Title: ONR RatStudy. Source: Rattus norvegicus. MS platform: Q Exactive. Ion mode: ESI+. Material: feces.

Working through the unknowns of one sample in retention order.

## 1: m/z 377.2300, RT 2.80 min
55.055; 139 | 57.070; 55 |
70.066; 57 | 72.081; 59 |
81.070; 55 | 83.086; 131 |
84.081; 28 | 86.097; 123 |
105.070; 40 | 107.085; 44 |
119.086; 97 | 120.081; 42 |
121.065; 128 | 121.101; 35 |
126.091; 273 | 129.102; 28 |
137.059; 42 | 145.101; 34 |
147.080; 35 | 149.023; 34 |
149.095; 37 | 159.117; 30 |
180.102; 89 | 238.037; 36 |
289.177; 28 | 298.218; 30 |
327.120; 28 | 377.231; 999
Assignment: Low-mass fragments fit 159.117 C12H15+, 145.101 C11H13+, 121.101 C9H13+, 120.081 C8H10N+, 119.086 C9H11+, 107.085 C8H11+, 105.070 C8H9+, 86.097 C5H12N+, 84.081 C5H10N+, 83.086 C6H11+, 81.070 C6H9+, 72.081 C4H10N+, 70.066 C4H8N+, 57.070 C4H9+, 55.055 C4H7+.

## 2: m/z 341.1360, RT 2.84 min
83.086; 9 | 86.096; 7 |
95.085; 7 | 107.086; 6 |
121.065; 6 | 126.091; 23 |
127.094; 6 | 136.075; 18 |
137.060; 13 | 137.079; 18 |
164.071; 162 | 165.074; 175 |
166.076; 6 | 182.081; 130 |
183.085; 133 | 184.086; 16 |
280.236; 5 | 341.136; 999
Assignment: Tentative composition C20H21O5+. A better scan would help confirm this.

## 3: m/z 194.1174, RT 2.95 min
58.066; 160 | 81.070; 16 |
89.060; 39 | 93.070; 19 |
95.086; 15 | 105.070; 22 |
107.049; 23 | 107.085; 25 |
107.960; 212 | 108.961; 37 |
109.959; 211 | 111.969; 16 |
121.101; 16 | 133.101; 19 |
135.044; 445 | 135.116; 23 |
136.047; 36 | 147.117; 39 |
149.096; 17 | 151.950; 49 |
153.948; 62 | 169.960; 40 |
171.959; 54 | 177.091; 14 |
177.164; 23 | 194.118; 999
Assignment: C11H16NO2+; most likely C11H15NO2 as [M+H]+. No structure assigned. (p = 0.89).
Assigned peaks: m/z 194.118 precursor; m/z 135.116 C10H15+ (CHNO2 lost); m/z 135.044 C8H7O2+ (C3H9N lost); m/z 133.101 C10H13+ (CH3NO2 lost); m/z 107.085 C8H11+ (C3H5NO2 lost); m/z 107.049 C7H7O+ (C4H9NO lost); m/z 105.070 C8H9+ (C3H7NO2 lost); m/z 93.070 C7H9+; m/z 58.066 C3H8N+
